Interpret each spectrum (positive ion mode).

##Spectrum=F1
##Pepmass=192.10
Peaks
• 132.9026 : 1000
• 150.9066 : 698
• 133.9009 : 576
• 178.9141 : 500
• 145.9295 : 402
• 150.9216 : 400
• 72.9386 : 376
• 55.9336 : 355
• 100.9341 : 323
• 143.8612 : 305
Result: Likely inorganic or metal-containing ion. This scan alone may not settle the call. (p = 0.78). RT = 1182 s

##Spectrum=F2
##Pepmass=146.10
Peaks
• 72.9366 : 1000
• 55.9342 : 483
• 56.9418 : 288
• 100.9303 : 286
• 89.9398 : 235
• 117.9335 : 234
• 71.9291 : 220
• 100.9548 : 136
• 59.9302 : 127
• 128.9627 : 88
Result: Likely inorganic or metal-containing ion. (p = 0.80). RT = 1182 s

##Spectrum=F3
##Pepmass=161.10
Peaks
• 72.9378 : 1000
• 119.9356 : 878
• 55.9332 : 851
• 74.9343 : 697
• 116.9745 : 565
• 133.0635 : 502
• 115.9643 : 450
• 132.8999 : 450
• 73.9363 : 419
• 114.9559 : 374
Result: Likely inorganic or metal-containing ion. (p = 0.80). RT = 1182 s

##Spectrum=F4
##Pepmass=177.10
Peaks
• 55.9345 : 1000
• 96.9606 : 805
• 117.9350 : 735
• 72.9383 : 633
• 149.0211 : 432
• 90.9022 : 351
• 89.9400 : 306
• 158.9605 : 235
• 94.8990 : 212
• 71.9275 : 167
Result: Likely inorganic or metal-containing ion. (p = 0.80). RT = 1182 s

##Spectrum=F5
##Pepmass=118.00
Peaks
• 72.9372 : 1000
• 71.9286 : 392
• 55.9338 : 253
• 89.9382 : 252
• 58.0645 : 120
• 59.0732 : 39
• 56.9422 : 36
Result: Likely inorganic or metal-containing ion. (p = 0.80). RT = 1183 s

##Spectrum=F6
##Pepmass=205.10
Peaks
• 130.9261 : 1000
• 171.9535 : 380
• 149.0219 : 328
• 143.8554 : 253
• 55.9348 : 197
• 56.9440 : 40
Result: Likely inorganic or metal-containing ion. This scan alone may not settle the call. (p = 0.78). RT = 1183 s

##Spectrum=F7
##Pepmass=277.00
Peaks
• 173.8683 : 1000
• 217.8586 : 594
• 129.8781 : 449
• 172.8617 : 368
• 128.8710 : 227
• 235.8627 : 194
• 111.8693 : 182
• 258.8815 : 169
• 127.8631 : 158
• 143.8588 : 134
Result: Likely inorganic or metal-containing ion. (p = 0.80). RT = 1183 s

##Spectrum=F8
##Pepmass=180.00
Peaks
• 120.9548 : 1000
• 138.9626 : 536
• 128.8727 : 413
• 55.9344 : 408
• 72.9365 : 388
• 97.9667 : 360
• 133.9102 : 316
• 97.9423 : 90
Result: Likely inorganic or metal-containing ion. This scan alone may not settle the call. (p = 0.78). RT = 1183 s

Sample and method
Organism or sample type: Mus musculus
Instrument: ABI Sciex 5600 TripleTOF
Treatment: none (chow diet)
Genotype: Ahr heterozygous (Ahr+/-)
Material: serum
This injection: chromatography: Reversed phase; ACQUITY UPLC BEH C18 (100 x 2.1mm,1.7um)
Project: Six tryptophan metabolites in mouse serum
